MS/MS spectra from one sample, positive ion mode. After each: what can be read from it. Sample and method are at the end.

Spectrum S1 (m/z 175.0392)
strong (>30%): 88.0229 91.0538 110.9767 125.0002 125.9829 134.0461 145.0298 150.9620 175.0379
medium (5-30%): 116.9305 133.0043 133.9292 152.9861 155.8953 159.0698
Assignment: Tentative composition C10H7O3+. Possibly formed in the source. Observed at 1.8 min.

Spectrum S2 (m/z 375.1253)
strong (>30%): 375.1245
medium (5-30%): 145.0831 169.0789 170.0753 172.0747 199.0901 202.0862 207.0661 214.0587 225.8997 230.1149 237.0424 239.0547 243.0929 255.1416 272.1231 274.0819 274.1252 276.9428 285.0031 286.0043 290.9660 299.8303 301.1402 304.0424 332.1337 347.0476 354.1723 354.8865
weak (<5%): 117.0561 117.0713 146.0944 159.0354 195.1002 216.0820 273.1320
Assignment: Tentative composition C14H24NaO10+. This ion alone may not settle the call. Observed at 1.9 min.

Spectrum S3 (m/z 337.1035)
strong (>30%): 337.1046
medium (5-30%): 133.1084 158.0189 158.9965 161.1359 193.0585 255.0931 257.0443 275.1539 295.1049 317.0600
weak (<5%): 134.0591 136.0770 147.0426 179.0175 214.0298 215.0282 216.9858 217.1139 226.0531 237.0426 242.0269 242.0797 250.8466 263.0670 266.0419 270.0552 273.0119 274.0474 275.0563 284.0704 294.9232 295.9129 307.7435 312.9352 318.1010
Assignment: Tentative composition C18H18NaO5+. This scan alone may not settle the call. Observed at 1.9 min.

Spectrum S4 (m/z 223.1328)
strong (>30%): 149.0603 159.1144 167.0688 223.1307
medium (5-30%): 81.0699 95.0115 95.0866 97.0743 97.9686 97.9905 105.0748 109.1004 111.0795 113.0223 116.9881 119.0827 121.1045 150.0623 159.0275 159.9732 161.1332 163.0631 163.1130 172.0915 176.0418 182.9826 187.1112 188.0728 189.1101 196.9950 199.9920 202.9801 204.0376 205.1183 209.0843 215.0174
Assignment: Ion formula C13H19O3+; adduct and structure open. Observed at 1.9 min.

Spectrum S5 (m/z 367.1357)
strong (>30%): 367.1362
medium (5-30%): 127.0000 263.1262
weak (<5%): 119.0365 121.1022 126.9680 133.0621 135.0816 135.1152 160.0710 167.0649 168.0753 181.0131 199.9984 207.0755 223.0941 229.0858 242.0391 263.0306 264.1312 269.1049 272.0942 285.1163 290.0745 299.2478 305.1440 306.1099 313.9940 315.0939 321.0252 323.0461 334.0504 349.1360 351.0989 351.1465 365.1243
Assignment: Tentative composition C16H24NaO8+. This scan alone may not settle the call. Observed at 1.9 min.

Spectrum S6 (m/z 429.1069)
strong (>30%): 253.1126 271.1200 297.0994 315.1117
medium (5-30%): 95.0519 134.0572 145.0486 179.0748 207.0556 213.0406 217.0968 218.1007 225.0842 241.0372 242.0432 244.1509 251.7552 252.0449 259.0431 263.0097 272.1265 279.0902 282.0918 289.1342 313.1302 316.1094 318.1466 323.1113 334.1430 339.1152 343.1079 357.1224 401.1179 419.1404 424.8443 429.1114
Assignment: Ranked ion formulas (unconfirmed): C16H21N4O8S+ (89% of fragment height). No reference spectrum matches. Observed at 1.9 min.

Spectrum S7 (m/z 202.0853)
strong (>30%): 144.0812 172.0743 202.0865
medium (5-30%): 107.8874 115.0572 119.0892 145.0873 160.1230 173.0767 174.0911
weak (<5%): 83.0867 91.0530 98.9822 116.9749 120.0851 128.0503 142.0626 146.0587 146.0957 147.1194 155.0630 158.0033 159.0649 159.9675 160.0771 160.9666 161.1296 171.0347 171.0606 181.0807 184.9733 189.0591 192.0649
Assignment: Ion formula C12H12NO2+; adduct and structure open. This scan alone may not settle the call. Observed at 1.9 min.
Fragment ions: 91.0530 = C7H7+; 128.0503 = C9H6N+ loss of C3H6O2; 144.0812 = C10H10N+ loss of C2H2O2; 146.0587 = C9H8NO+ loss of C3H4O; 146.0957 = C10H12N+ loss of C2O2; 172.0743 = C11H10NO+ loss of CH2O; 174.0911 = C11H12NO+ loss of CO; 202.0865 = C12H12NO2+ (precursor)

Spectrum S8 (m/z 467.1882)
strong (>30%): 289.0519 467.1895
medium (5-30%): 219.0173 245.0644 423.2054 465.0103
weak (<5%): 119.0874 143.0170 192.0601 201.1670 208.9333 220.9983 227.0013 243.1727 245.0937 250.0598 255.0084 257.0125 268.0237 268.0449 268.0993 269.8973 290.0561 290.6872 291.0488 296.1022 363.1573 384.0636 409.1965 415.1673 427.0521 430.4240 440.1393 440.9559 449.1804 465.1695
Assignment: Tentative composition C21H32NaO10+. This ion alone may not settle the call. Observed at 2.0 min.
Fragment ions: 143.0170 = C2H7O7+; 291.0488 = C12H12NaO7+; 449.1804 = C21H30NaO9+ loss of H2O; 467.1895 = C21H32NaO10+ (precursor)

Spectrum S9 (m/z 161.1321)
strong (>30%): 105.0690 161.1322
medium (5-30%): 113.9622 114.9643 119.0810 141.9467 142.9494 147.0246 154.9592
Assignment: Tentative composition C12H17+. Observed at 2.0 min.

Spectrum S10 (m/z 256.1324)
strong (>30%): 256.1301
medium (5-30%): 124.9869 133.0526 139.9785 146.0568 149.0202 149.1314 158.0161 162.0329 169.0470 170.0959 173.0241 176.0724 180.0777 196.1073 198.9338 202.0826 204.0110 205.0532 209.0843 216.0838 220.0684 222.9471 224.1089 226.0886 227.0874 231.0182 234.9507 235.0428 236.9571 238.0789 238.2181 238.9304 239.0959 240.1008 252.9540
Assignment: Ion formula C16H18NO2+; adduct and structure open. This scan alone may not settle the call. Observed at 2.0 min.

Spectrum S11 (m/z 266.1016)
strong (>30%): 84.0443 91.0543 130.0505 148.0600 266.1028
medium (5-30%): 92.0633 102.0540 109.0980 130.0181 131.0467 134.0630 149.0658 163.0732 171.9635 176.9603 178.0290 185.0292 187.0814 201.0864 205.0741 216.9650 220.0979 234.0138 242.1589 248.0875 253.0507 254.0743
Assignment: Likely N-Phenylacetylglutamic acid, O=C(O)CCC(NC(=O)Cc1ccccc1)C(=O)O (C13H15NO5, [M+H]+). Class: Carboxylic acids and derivatives. Observed at 2.0 min.
Fragment ions: 84.0443 = C4H6NO+; 91.0543 = C7H7+ benzyl/tropylium; 102.0540 = C4H8NO2+; 130.0505 = C5H8NO3+; 148.0600 = C5H10NO4+; 220.0979 = C12H14NO3+ loss of CH2O2; 266.1028 = C13H16NO5+ (precursor)
Candidates for C13H15NO5 [M+H]+, with the chance of each: 0.81 N-Phenylacetylglutamic acid, O=C(O)CCC(NC(=O)Cc1ccccc1)C(=O)O; 0.19 something else

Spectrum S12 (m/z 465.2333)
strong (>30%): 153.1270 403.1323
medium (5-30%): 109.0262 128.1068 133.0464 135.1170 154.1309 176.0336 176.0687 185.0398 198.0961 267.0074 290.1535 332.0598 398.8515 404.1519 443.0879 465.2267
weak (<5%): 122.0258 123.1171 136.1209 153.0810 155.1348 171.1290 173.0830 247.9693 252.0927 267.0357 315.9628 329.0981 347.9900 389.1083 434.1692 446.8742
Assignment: Tentative composition C21H37O11+. Observed at 2.0 min.
Fragment ions: 123.1171 = C9H15+; 135.1170 = C10H15+; 153.1270 = C10H17O+; 267.0357 = C8H11O10+; 465.2267 = C21H37O11+ (precursor)

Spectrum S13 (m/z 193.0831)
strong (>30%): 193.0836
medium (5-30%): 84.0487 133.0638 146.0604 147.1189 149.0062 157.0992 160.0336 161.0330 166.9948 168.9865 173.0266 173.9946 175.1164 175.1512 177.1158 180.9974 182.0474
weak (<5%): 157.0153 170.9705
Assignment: Ion formula C9H14NaO3+; adduct and structure open. This ion alone may not settle the call. Observed at 2.0 min.

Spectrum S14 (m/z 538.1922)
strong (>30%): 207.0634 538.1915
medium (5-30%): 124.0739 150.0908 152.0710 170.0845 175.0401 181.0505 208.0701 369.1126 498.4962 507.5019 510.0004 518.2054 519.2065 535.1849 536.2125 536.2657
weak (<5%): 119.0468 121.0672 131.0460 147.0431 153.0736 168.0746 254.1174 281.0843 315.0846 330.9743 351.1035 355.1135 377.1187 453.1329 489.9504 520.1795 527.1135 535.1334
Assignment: Tentative composition C25H32NO12+. This scan alone may not settle the call. Observed at 2.0 min.

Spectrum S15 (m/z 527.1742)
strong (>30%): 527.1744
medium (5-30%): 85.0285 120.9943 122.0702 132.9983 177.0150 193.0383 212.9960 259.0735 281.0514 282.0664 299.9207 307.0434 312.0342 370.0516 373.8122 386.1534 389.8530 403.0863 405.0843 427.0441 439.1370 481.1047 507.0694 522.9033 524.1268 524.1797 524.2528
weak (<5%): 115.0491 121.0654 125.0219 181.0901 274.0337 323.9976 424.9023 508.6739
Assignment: Ion formula C22H32NaO13+; adduct and structure open. This ion alone may not settle the call. Observed at 2.1 min.

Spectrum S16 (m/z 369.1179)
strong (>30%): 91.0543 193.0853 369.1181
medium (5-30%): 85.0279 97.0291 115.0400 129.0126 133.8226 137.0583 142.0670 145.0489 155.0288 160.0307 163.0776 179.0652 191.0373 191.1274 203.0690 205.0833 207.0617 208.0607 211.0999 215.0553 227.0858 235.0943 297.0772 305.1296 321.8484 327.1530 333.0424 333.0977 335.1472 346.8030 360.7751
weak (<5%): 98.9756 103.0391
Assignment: Tentative composition C17H21O9+. Observed at 2.1 min.
Fragment ions: 85.0279 = C4H5O2+; 91.0543 = C7H7+; 97.0291 = C5H5O2+; 103.0391 = C4H7O3+; 115.0400 = C5H7O3+; 137.0583 = C8H9O2+; 145.0489 = C6H9O4+; 193.0853 = C11H13O3+; 203.0690 = C12H11O3+; 215.0553 = C9H11O6+; 235.0943 = C13H15O4+; 297.0772 = C17H13O5+ loss of H8O4; 333.0977 = C17H17O7+ loss of 2 H2O; 369.1181 = C17H21O9+ (precursor)

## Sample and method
Organism: Citrus sinensis
Mass spectrometer: maXis 4G
Preparation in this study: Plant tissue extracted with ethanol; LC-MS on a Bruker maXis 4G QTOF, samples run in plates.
Sample metadata: hlb disease rating: 4; material: Roots; health: Sick; strain: Parson Brown; genotype: rootstock: Sour Orange
Data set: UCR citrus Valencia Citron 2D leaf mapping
